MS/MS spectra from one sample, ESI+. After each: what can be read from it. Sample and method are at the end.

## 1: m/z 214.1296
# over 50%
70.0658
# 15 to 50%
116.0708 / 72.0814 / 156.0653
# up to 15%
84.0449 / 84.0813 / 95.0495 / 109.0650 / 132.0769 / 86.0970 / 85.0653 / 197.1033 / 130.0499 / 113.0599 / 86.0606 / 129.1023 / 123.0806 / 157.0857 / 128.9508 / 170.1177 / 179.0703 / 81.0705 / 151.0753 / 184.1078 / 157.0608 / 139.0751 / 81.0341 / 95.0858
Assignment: Tentative composition C8H16N5O2+. Confidence 0.81. RT = 0.4 min.
Annotated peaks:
  70.0658 C4H8N+
  72.0814 C4H10N+
  81.0341 C5H5O+
  84.0449 C4H6NO+
  84.0813 C5H10N+
  85.0653 C5H9O+
  86.0606 C4H8NO+
  86.0970 C5H12N+
  116.0708 C5H10NO2+ (C3H6N4 lost)
  129.1023 C6H13N2O+ (C2H3N3O lost)
  132.0769 C4H10N3O2+ (C4H6N2 lost)
  156.0653 C5H8N4O2+•
  197.1033 C8H13N4O2+ (NH3 lost)

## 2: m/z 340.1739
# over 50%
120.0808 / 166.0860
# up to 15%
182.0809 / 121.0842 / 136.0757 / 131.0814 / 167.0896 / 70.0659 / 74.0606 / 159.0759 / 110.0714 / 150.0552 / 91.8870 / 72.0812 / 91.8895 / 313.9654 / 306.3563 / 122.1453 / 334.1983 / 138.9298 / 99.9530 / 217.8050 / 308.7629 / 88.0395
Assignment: Tentative composition C17H26NO6+. Confidence 0.65. RT = 0.5 min.
Annotated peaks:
  70.0659 C4H8N+
  74.0606 C3H8NO+
  120.0808 C8H10N+
  136.0757 C8H10NO+
  166.0860 C9H12NO2+
  182.0809 C9H12NO3+

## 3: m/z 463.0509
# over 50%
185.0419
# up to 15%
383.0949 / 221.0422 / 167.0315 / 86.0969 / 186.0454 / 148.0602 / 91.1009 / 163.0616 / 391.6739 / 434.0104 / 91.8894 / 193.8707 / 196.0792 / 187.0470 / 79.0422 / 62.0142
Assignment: Mass differences fit SO3 to 383.0949. Low-mass fragments fit 86.0969 C5H12N+. RT = 0.7 min

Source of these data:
Organism: Homo sapiens
MS platform: Q Exactive
Study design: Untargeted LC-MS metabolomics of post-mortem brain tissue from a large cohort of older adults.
This injection: material: brain tissue
Data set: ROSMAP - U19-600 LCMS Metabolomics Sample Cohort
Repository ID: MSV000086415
